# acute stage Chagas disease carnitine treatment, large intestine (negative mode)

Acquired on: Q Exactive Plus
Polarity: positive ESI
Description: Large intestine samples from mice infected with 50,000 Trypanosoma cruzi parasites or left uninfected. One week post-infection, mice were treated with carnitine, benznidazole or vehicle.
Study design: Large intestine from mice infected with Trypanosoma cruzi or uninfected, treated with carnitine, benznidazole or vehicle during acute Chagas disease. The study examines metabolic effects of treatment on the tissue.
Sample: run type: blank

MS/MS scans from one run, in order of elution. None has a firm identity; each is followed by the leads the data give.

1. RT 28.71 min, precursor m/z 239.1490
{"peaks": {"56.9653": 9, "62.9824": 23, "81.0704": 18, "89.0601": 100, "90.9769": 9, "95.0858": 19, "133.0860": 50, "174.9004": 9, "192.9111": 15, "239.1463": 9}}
[M+H]+ of C10H22O6, probably pentaethylene glycol, OCCOCCOCCOCCOCCO. This scan alone may not settle the call.
Ranked candidates for C10H22O6 [M+H]+: pentaethylene glycol, OCCOCCOCCOCCOCCO 0.81; none of these 0.19
Peak formulas, by exact mass: 81.0704 C6H9+; 89.0601 C4H9O2+ (*CCOCCO); 95.0858 C7H11+; 133.0860 C6H13O3+ (*CCOCCOCCO); 239.1463 precursor

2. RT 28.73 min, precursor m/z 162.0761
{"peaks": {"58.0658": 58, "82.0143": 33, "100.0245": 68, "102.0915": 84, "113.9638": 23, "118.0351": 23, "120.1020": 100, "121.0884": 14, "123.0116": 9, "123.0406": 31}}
Fragments with one fitting formula: 102.0915 C5H12NO+.

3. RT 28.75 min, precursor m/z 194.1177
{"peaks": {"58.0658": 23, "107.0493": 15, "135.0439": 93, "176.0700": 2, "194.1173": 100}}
[M]+ of C11H16NO2; best candidate, uncertain: (4-carboxyphenyl)methyl-trimethylazanium, C[N+](C)(C)Cc1ccc(C(=O)O)cc1.
Ranked candidates for C11H16NO2 [M]+: (4-carboxyphenyl)methyl-trimethylazanium, C[N+](C)(C)Cc1ccc(C(=O)O)cc1 0.58; (3-carboxyphenyl)methyl-trimethylazanium, C[N+](C)(C)Cc1cccc(C(=O)O)c1 0.06; none of these 0.36
Peak formulas, by exact mass: 58.0658 C3H8N+; 107.0493 C7H7O+ (C4H9NO lost); 135.0439 C8H7O2+ (C3H9N lost); 194.1173 precursor

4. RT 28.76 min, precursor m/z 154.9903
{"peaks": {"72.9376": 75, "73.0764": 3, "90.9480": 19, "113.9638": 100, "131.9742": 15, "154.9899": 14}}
Likely inorganic or metal-containing ion.

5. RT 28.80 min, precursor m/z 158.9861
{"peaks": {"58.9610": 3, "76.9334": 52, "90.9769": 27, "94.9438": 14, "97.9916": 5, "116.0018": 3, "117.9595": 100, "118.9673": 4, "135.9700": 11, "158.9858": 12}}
Likely inorganic or metal-containing ion.

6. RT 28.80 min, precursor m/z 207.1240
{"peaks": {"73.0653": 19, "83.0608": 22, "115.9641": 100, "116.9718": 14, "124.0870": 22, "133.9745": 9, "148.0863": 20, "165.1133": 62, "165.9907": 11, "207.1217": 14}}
The ion is C10H15N4O+.
Peak formulas, by exact mass: 73.0653 C4H9O+; 83.0608 C4H7N2+; 124.0870 C6H10N3+ (C4H5NO lost); 148.0863 C8H10N3+ (C2H5NO lost); 165.1133 C8H13N4+ (C2H2O lost); 207.1217 precursor

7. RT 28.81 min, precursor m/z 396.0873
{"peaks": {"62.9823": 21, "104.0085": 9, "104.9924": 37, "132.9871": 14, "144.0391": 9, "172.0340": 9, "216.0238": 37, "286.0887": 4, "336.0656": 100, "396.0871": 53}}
Mass differences fit C2H4O2 to 336.0656, C6H12O6 to 216.0238.

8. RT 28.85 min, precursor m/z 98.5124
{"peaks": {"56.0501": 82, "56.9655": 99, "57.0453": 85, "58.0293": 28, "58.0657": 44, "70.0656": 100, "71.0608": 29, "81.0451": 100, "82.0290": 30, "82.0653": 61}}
No confident match or formula.

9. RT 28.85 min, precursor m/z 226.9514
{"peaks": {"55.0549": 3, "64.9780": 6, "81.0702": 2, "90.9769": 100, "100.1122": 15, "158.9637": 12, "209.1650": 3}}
Probably not a sample metabolite as such: salt cluster ion, C3H3O6Na4+.

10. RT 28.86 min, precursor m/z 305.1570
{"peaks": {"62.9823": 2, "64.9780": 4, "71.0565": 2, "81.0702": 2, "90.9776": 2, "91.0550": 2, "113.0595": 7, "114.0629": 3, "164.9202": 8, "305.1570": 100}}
Fragments with one fitting formula: 113.0595 C6H9O2+, 81.0702 C6H9+.

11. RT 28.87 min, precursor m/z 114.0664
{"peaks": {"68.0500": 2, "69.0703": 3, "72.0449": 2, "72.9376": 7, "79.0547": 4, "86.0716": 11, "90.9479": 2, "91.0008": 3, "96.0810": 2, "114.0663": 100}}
Tentatively Creatinine, CN1CC(=O)NC1=N or a related isomer (C4H7N3O, [M+H]+).

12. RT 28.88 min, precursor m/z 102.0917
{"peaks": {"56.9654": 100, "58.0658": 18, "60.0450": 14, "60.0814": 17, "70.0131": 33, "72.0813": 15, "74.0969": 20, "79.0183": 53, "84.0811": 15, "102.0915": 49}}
Mass differences fit H2O to 84.0811, CO to 74.0969, CH2O to 72.0813, C2H2O to 60.0814. Fragments with one fitting formula: 84.0811 C5H10N+, 74.0969 C4H12N+.

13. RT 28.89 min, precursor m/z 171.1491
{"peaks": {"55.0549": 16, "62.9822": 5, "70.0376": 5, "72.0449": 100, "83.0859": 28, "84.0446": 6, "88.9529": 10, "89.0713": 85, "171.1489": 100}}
C9H19N2O+; most likely C9H18N2O as [M+H]+. No structure assigned.
Ranked candidates for C9H18N2O [M+H]+: 3-Cyclohexyl-1,1-dimethylurea, CN(C)C(=O)NC1CCCCC1 0.35; none of these 0.65
Peak formulas, by exact mass: 55.0549 C4H7+; 72.0449 C3H6NO+ (C6H13N lost); 83.0859 C6H11+ (C3H8N2O lost); 84.0446 C4H6NO+ (C5H13N lost); 89.0713 C3H9N2O+ (C6H10 lost); 171.1489 precursor

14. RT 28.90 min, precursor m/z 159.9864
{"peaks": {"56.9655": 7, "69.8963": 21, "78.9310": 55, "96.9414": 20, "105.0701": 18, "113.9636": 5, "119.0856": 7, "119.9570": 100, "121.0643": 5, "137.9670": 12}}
Likely inorganic or metal-containing ion.

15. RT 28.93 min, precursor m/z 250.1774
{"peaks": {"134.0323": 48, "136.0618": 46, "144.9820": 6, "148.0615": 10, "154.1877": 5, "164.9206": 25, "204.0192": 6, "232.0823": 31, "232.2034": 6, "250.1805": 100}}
Fragments with one fitting formula: 148.0615 C6H6N5+, 136.0618 C5H6N5+. Commonly read as 136.0618 (protonated adenine), though other structures fit.

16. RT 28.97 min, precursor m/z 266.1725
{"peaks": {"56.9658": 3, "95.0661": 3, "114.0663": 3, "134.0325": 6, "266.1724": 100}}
The ion is C13H25NNaO3+. Another ion of the same compound would help confirm this.

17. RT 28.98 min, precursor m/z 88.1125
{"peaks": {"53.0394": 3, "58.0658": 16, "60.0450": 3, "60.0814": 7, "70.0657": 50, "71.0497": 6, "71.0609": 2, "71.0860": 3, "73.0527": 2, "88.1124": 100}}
C5H14N+; most likely C5H13N as [M+H]+. No structure assigned.

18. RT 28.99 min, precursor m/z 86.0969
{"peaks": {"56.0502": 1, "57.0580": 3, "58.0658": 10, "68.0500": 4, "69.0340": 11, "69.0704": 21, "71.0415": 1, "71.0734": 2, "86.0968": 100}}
Mass differences fit NH3 to 69.0704, C2H4 to 58.0658.

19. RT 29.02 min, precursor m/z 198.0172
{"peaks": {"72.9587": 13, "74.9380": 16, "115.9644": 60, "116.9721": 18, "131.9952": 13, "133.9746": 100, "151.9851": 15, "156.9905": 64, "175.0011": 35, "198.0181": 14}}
Likely inorganic or metal-containing ion.

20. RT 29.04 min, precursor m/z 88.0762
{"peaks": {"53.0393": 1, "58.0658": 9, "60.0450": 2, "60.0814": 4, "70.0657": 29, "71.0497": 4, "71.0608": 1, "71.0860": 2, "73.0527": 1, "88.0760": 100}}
C4H10NO+; most likely C4H9NO as [M+H]+. No structure assigned.
Ranked candidates for C4H9NO [M+H]+: 2-methylazetidin-2-ol, CC1(O)CCN1 0.07; 3-aminobut-3-en-2-ol, C=C(N)C(C)O 0.05; 1-imino-2-methylpropan-2-ol, CC(C)(O)C=N 0.03; none of these 0.85
Peak formulas, by exact mass: 53.0393 C4H5+ (H2O + NH3 lost); 58.0658 C3H8N+ (CH2O lost); 60.0450 C2H6NO+ (C2H4 lost); 60.0814 C3H10N+ (CO lost); 70.0657 C4H8N+ (H2O lost); 71.0497 C4H7O+ (NH3 lost); 88.0760 precursor

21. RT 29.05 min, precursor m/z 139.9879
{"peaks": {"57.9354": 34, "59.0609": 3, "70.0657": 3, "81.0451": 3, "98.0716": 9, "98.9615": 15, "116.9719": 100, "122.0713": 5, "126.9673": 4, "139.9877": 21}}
Unassigned.

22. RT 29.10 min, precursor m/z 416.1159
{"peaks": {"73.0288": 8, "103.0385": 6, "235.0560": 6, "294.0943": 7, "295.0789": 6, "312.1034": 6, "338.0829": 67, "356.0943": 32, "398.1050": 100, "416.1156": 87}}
C15H23NNaO11+; most likely C15H23NO11 as [M+Na]+. No structure assigned.
Ranked candidates for C15H23NO11 [M+Na]+: CC(=O)NC1C(O)CC(O)(C(=O)O)OC1C(OC(C)=O)C(O)COC(C)=O 0.13; CC(=O)NC1C(O)CC(O)(C(=O)O)OC1C(O)C(COC(C)=O)OC(C)=O 0.08; CC(=O)NC(C(O)CC(=O)C(=O)O)C(O)C(OC(C)=O)C(O)COC(C)=O 0.04; CC(=O)NC1C(OC(C)=O)CC(O)(C(=O)O)OC1C(O)C(O)COC(C)=O (in silico) 0.03; none of these 0.72
Peak formulas, by exact mass: 73.0288 C3H5O2+; 103.0385 C4H7O3+; 294.0943 C12H17NNaO6+; 295.0789 C12H16NaO7+; 356.0943 C13H19NNaO9+ (C2H4O2 lost); 398.1050 C15H21NNaO10+ (H2O lost); 416.1156 precursor

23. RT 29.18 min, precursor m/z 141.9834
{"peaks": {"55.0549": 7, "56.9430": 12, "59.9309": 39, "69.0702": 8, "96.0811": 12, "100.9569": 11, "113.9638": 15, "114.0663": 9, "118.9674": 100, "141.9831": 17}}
Not annotated.

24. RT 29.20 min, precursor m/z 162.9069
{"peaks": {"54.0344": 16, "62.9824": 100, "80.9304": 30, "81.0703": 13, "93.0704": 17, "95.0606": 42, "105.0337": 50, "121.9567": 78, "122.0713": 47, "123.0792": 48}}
Unknown.

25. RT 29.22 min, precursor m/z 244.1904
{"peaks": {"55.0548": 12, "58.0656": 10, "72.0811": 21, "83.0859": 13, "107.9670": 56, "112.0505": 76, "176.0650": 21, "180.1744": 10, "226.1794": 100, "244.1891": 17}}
The ion is C13H26NO3+.

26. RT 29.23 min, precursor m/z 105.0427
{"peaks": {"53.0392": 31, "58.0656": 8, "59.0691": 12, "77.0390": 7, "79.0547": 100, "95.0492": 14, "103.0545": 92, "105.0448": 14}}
No annotation.

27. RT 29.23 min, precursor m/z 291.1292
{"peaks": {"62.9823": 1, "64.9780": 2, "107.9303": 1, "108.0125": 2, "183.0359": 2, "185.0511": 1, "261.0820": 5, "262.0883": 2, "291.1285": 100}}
[M]+ of C20H20P, probably Ethyltriphenylphosphonium, CC[P+](c1ccccc1)(c1ccccc1)c1ccccc1.
Ranked candidates for C20H20P [M]+: Ethyltriphenylphosphonium, CC[P+](c1ccccc1)(c1ccccc1)c1ccccc1 0.89; none of these 0.11
Peak formulas, by exact mass: 108.0125 C6H5P+•; 183.0359 C12H8P+; 185.0511 C12H10P+; 261.0820 C18H14P+ (C2H6 lost); 291.1285 precursor

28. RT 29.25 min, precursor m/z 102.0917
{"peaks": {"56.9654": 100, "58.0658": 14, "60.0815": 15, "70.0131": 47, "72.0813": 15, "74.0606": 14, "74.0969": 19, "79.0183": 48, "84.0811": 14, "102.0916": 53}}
Mass differences fit CO to 74.0969, C2H4 to 74.0606, CH2O to 72.0813, C2H2O to 60.0815. Fragments with one fitting formula: 84.0811 C5H10N+, 74.0969 C4H12N+.

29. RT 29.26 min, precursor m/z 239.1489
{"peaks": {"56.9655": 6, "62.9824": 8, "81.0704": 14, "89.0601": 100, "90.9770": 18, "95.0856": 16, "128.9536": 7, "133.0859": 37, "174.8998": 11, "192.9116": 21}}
[M+H]+ of C10H22O6, probably pentaethylene glycol, OCCOCCOCCOCCOCCO. This scan alone may not settle the call.
Ranked candidates for C10H22O6 [M+H]+: pentaethylene glycol, OCCOCCOCCOCCOCCO 0.83; none of these 0.17
Peak formulas, by exact mass: 81.0704 C6H9+; 89.0601 C4H9O2+ (*CCOCCO); 95.0856 C7H11+; 133.0859 C6H13O3+ (*CCOCCOCCO)

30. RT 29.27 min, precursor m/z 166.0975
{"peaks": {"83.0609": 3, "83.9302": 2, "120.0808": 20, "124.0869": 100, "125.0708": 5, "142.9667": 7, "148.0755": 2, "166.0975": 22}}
C8H12N3O+; most likely C8H11N3O as [M+H]+. No structure assigned.
Peak formulas, by exact mass: 124.0869 C6H10N3+ (C2H2O lost); 125.0708 C6H9N2O+ (C2H3N lost); 166.0975 precursor
